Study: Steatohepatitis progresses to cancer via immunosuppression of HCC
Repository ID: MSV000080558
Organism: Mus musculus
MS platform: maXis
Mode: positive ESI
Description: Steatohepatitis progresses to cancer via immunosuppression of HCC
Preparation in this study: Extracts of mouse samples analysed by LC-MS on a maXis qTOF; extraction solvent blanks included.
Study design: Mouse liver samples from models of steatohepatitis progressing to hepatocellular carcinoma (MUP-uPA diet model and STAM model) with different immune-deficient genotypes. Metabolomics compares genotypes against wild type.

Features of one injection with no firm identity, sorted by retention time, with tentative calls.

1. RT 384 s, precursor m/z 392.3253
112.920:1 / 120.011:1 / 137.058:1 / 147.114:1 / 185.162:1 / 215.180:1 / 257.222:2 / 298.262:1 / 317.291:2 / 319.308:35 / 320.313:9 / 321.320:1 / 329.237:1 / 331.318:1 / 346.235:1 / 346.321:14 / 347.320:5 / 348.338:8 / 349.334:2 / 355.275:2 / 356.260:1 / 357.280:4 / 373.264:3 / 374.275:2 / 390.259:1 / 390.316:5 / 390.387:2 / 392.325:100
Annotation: C23H42N3O2+; most likely C23H41N3O2 as [M+H]+. No structure assigned. Likely class: Carboxylic acids and derivatives. Confidence 0.83.
Fragment ions: m/z 317.291 C21H37N2+ (C2H5NO2 lost); m/z 319.308 C21H39N2+ (C2H3NO2 lost); m/z 346.321 C22H40N3+ (CH2O2 lost); m/z 348.338 C22H42N3+ (CO2 lost); m/z 392.325 precursor
Ranked candidates for C23H41N3O2 [M+H]+: CCCCCCCCC=CCCCCCCCNC(Cc1cnc[nH]1)C(=O)O (in silico) (0.09); CCCCCCCCCCCCCCCCC1NC(C(=O)O)Cc2[nH]cnc21 (in silico) (0.06); other (0.85)

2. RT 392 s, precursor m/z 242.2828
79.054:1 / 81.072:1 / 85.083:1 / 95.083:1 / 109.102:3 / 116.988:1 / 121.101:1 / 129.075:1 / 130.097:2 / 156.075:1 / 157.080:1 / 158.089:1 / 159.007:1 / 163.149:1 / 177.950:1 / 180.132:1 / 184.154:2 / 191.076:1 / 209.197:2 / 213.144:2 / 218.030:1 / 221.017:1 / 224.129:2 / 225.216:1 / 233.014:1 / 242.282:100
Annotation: Tentative composition C16H36N+.

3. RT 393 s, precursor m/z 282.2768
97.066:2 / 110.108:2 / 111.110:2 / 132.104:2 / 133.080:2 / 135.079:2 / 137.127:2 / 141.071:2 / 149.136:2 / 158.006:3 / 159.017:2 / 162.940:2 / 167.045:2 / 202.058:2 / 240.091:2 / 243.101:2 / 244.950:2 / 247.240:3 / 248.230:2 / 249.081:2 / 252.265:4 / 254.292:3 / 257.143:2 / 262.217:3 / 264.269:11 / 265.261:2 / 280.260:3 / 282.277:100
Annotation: Tentative composition C18H36NO+.
